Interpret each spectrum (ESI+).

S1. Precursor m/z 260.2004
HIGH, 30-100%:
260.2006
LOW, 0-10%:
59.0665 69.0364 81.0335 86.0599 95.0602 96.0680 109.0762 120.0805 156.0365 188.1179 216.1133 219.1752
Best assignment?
Ion formula probably C17H26NO+. A better scan would help confirm this. RT 6.4 min.

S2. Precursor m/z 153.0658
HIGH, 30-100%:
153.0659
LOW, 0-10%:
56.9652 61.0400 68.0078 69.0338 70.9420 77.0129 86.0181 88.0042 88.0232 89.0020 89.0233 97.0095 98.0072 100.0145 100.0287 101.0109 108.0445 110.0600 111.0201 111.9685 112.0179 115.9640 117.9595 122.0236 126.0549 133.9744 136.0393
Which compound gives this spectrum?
Likely N1-Methyl-2-pyridone-5-carboxamide, Cn1cc(C(N)=O)ccc1=O (C7H8N2O2, [M+H]+). RT 6.4 min.

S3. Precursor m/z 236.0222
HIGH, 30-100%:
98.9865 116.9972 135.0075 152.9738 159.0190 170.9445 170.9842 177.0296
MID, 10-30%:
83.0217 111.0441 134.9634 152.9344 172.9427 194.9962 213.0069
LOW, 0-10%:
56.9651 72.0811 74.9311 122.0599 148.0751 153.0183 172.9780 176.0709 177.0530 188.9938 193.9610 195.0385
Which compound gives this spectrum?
Reads as calcium adduct ion (CaC7H8N4O3+). RT 6.5 min.

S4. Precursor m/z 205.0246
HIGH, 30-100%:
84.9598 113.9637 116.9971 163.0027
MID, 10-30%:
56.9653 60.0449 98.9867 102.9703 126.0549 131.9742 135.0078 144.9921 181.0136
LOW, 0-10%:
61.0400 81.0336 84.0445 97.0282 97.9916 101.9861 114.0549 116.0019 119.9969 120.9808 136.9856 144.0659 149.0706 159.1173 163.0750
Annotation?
Likely inorganic or metal-containing ion. RT 6.4 min.

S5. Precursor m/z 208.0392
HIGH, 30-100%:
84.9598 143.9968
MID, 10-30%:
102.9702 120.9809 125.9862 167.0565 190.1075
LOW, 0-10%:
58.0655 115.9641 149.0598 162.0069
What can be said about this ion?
Reads as calcium adduct ion (CaC7H10N3O2+). RT 6.4 min.

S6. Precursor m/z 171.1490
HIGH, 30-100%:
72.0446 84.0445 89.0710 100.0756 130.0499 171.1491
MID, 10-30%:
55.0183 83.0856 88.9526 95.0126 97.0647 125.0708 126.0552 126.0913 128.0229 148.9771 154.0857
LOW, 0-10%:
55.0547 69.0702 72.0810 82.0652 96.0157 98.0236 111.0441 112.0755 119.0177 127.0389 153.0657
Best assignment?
Ion C9H19N2O+, likely [M+H]+ of C9H18N2O; structure open. RT 6.4 min.
Peak formulas, by exact mass: 55.0183 = C3H3O+; 55.0547 = C4H7+; 69.0702 = C5H9+; 72.0446 = C3H6NO+ loss of C6H13N; 72.0810 = C4H10N+ loss of C5H9NO; 82.0652 = C5H8N+ loss of C4H11NO; 83.0856 = C6H11+ loss of C3H8N2O; 84.0445 = C4H6NO+ loss of C5H13N; 89.0710 = C3H9N2O+ loss of C6H10; 97.0647 = C6H9O+ loss of C3H10N2; 100.0756 = C5H10NO+ loss of C4H9N; 112.0755 = C6H10NO+ loss of C3H9N; 126.0913 = C7H12NO+ loss of C2H7N; 171.1491 = precursor

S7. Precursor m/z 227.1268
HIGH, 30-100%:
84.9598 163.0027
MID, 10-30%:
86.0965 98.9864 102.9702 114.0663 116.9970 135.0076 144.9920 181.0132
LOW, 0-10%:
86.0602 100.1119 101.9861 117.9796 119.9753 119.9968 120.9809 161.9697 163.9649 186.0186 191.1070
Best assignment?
Low-mass fragments fit 114.0663 C4H8N3O+, 86.0965 C5H12N+. No confident formula. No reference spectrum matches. RT 6.5 min.

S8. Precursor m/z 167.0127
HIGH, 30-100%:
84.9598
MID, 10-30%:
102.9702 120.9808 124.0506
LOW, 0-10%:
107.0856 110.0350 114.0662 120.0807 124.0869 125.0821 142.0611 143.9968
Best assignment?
Likely inorganic or metal-containing ion. A better scan would help confirm this. RT 6.4 min.

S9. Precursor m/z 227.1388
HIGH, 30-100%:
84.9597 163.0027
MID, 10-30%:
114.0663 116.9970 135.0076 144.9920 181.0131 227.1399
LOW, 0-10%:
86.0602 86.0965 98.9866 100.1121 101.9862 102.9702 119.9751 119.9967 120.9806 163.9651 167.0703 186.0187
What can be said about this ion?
Ion formula probably C11H19N2O3+. The call may need more than this one scan. Some main peaks are unassigned, so the spectrum may be mixed. RT 6.5 min.

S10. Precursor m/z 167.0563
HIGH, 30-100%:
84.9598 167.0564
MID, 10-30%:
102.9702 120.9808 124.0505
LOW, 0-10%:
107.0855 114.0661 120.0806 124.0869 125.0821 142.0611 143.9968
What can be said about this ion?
Ion C6H7N4O2+, likely [M+H]+ of C6H6N4O2; structure open. Some main peaks are unassigned, so the spectrum may be mixed. RT 6.5 min.

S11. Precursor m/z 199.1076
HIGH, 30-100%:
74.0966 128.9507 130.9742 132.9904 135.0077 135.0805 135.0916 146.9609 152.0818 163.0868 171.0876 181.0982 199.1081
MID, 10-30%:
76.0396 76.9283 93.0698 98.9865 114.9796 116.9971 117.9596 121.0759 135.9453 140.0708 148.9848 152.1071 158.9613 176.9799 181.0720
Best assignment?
Ion formula probably C9H15N2O3+. RT 6.4 min.

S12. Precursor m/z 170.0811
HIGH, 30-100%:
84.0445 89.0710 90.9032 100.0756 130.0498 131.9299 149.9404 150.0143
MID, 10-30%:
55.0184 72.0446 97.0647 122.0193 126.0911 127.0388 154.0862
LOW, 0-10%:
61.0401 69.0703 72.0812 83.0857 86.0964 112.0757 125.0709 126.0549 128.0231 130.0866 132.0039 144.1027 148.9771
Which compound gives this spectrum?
The ion is C8H12NO3+. A better scan would help confirm this. Some main peaks are unassigned, so the spectrum may be mixed. RT 6.5 min.

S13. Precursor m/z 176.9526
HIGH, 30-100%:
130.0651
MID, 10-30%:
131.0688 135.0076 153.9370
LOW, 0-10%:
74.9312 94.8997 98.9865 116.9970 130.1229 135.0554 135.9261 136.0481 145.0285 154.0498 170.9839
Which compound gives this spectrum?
No confident formula. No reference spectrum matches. RT 6.4 min.

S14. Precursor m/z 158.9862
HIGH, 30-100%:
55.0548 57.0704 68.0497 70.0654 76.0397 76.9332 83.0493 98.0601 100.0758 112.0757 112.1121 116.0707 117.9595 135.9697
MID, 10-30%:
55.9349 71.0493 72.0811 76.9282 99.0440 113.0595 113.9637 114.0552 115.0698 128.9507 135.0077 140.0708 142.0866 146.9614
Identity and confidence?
Likely inorganic or metal-containing ion. A better scan would help confirm this. RT 6.5 min.

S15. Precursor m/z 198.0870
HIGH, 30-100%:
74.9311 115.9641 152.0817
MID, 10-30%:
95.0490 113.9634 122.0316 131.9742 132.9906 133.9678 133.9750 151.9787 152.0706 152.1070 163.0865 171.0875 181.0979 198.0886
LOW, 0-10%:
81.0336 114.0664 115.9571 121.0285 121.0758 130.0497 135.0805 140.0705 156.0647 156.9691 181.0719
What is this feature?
Ion formula probably C8H12N3O3+. Some main peaks are unassigned, so the spectrum may be mixed. RT 6.4 min.

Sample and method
Organism: Homo sapiens
MS platform: Q Exactive
Sample: clinical group: type 1 diabetes, overweight; material: urine; method: C18 RP-UHPLC, positive mode, Q Exactive
Data set: IIN - Seed Urine Data
